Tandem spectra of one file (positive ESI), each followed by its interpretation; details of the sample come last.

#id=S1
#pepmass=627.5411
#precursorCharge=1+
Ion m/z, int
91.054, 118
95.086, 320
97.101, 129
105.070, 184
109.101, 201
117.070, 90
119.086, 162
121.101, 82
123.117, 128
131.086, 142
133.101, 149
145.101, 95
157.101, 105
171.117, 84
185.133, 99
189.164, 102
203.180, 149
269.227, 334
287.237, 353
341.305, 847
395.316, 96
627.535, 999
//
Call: Fragments with one fitting formula: 171.117 C13H15+, 157.101 C12H13+, 145.101 C11H13+, 133.101 C10H13+, 131.086 C10H11+, 123.117 C9H15+, 121.101 C9H13+, 119.086 C9H11+, 117.070 C9H9+, 109.101 C8H13+, 105.070 C8H9+, 97.101 C7H13+, 95.086 C7H11+, 91.054 C7H7+. Ranked ion formulas (unconfirmed): C35H71N4O5+ (score 0.20, explains 100%). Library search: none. Retention 60.6 min.

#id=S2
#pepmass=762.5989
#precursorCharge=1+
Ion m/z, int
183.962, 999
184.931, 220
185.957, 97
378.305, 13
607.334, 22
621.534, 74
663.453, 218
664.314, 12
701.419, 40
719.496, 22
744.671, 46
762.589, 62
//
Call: Ion formula probably C42H85NO8P+. Retention 58.3 min.

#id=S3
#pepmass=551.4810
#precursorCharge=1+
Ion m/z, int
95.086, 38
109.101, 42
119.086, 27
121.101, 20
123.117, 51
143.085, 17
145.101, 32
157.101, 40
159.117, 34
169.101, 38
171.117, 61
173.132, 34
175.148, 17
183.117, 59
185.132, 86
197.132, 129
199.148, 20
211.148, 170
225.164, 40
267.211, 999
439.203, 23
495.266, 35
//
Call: Ion formula probably C38H63O2+. (p = 0.55). Retention 60.9 min.
Peak formulas, by exact mass: 109.101 C8H13+; 123.117 C9H15+; 157.101 C12H13+; 171.117 C13H15+; 183.117 C14H15+; 185.132 C14H17+; 197.132 C15H17+; 211.148 C16H19+; 267.211 C20H27+
Structure candidates for C38H62O2 [M+H]+, most likely first: 18% CCCCCCCCCCCCCCCCCC(=O)OCC=C(C)C=CC=C(C)C=CC1=C(C)C=CCC1(C)C (in silico); 82% something else

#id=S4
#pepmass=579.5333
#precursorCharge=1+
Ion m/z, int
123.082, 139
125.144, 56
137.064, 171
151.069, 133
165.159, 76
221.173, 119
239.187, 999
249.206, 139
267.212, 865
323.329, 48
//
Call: Ion formula C37H71O4+; adduct and structure open. This scan alone may not settle the call. Retention 62.4 min.

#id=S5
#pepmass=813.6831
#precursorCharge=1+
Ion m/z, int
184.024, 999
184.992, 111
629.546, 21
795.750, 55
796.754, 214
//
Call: Ion formula probably C47H94N2O6P+. Retention 63.1 min.

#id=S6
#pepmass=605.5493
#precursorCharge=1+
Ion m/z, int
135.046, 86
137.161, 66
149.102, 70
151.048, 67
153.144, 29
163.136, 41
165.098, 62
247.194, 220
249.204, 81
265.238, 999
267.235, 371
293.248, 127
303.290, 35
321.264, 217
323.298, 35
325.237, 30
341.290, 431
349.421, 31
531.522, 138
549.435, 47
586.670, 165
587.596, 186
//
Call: Ion formula C39H73O4+; adduct and structure open. This scan alone may not settle the call. Retention 62.6 min.

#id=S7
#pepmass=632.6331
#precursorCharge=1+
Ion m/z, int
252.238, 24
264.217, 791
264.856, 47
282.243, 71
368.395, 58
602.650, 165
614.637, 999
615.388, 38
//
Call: Likely inorganic or metal-containing ion. (p = 0.80). Retention 64.9 min.

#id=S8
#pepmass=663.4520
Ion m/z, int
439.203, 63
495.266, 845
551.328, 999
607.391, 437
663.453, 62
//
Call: Likely Tris(2,4-di-tert-butylphenyl)phosphate, CC(C)(C)c1ccc(OP(=O)(Oc2ccc(C(C)(C)C)cc2C(C)(C)C)Oc2ccc(C(C)(C)C)cc2C(C)(C)C)c(C(C)(C)C)c1 (C42H63O4P, [M+H]+). Likely class: Organic phosphoric acids and derivatives. (p = 0.80). Retention 61.8 min.
Peak formulas, by exact mass: 439.203 C26H32O4P+; 495.266 C30H40O4P+; 551.328 C34H48O4P+; 607.391 C38H56O4P+; 663.453 precursor
Structure candidates for C42H63O4P [M+H]+, most likely first: 80% Tris(2,4-di-tert-butylphenyl)phosphate, CC(C)(C)c1ccc(OP(=O)(Oc2ccc(C(C)(C)C)cc2C(C)(C)C)Oc2ccc(C(C)(C)C)cc2C(C)(C)C)c(C(C)(C)C)c1; 4% tris(3,5-ditert-butylphenyl) phosphate, CC(C)(C)c1cc(OP(=O)(Oc2cc(C(C)(C)C)cc(C(C)(C)C)c2)Oc2cc(C(C)(C)C)cc(C(C)(C)C)c2)cc(C(C)(C)C)c1; 16% something else

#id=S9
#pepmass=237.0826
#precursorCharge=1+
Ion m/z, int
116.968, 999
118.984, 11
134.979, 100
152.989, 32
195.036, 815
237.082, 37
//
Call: Likely calcium adduct ion: CaC8H21O3S+. (p = 0.93). Retention 63.6 min.

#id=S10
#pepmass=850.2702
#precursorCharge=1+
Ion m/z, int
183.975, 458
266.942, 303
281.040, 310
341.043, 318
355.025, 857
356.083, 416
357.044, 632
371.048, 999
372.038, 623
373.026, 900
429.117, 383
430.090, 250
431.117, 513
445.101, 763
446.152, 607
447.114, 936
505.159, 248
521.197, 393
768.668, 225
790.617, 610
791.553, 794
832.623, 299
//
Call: Likely siloxane background ion. This scan alone may not settle the call. (p = 0.93). Retention 58.6 min.

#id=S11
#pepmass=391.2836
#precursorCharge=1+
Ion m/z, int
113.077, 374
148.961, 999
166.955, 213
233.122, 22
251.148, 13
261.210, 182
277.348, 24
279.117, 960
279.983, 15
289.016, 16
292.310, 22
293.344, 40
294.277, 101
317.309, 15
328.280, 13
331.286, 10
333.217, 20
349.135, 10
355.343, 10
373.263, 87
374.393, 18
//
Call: Ion formula C24H39O4+; adduct and structure open. This scan alone may not settle the call. Some main peaks are unassigned, so the spectrum may be mixed. Retention 59.2 min.

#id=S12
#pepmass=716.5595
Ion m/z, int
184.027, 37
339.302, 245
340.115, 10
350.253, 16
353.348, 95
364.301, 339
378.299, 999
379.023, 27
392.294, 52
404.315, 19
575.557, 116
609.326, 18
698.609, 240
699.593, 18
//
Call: Likely formula C40H78NO7P ([M+H]+, ion C40H79NO7P+). Likely class: Glycerophospholipids. This scan alone may not settle the call. (p = 0.93). Retention 58.6 min.
Peak formulas, by exact mass: 364.301 C26H38N+; 378.299 C23H40NO3+

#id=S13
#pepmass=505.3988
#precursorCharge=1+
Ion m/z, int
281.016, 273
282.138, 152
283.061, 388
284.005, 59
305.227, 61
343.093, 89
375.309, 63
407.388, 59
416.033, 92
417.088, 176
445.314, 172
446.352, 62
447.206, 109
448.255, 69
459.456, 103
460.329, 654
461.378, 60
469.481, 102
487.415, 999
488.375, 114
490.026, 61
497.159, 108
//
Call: Likely siloxane background ion. This scan alone may not settle the call. (p = 0.93). Retention 63.8 min.

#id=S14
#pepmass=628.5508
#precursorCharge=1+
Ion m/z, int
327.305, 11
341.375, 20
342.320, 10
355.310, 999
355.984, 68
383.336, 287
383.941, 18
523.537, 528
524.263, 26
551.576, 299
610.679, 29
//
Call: Ion formula C37H74NO6+; adduct and structure open. This scan alone may not settle the call. Retention 61.9 min.

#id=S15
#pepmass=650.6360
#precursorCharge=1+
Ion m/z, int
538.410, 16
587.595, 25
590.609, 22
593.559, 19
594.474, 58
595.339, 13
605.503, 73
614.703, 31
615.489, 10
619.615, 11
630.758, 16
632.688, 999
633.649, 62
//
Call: Likely inorganic or metal-containing ion. (p = 0.65). Retention 63.0 min.

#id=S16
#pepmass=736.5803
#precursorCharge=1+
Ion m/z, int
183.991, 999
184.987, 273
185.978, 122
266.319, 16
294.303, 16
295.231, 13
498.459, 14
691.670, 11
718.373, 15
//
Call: Ion formula probably C40H83NO8P+. This scan alone may not settle the call. Retention 58.5 min.

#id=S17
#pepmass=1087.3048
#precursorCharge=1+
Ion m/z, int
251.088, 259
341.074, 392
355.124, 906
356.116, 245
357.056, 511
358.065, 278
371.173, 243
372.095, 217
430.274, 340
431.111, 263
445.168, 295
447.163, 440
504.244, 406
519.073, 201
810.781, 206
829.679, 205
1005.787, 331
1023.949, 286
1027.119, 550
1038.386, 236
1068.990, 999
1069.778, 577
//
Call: Ion formula probably C52H56NaO24+. Retention 62.5 min.

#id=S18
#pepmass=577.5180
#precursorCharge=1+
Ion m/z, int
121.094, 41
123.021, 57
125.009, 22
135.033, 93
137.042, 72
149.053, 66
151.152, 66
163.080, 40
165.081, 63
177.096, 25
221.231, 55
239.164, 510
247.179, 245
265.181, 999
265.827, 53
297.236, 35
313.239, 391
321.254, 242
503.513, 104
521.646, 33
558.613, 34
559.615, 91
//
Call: Ion formula C37H69O4+; adduct and structure open. This scan alone may not settle the call. Retention 60.0 min.

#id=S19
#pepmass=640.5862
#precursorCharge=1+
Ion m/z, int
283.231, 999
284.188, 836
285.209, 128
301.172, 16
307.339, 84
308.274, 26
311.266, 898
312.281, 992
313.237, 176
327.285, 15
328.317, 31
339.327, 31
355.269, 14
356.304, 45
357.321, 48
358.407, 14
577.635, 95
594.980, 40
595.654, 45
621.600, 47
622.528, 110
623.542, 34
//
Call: Ion formula probably C39H78NO5+. Likely class: Glycerolipids. (p = 0.80). Retention 60.0 min.
Peak formulas, by exact mass: 283.231 C20H29N+•; 312.281 C23H36+•; 313.237 C18H33O4+

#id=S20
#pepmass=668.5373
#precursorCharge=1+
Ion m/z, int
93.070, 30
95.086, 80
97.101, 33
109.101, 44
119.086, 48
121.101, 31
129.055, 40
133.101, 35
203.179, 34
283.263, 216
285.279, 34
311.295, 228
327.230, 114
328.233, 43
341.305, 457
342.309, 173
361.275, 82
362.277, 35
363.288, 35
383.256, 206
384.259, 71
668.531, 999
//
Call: Fragments with one fitting formula: 133.101 C10H13+, 129.055 C6H9O3+, 121.101 C9H13+, 119.086 C9H11+, 109.101 C8H13+, 97.101 C7H13+, 95.086 C7H11+, 93.070 C7H9+. No confident formula. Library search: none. Retention 60.6 min.

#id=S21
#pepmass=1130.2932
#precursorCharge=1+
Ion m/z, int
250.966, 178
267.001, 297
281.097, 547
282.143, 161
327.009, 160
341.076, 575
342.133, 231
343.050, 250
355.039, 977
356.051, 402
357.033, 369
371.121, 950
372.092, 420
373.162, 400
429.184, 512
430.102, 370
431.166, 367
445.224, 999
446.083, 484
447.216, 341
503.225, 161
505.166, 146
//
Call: Likely siloxane background ion. This scan alone may not settle the call. (p = 0.93). Retention 63.9 min.

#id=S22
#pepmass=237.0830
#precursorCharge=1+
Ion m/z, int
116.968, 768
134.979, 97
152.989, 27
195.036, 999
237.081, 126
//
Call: Likely calcium adduct ion: CaC8H21O3S+. (p = 0.93). Retention 61.3 min.

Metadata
Sample origin: Mus musculus
Instrument: LTQ Orbitrap Velos Pro
Method: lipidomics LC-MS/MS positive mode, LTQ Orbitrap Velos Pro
Material: lung
Time: 1 days
Data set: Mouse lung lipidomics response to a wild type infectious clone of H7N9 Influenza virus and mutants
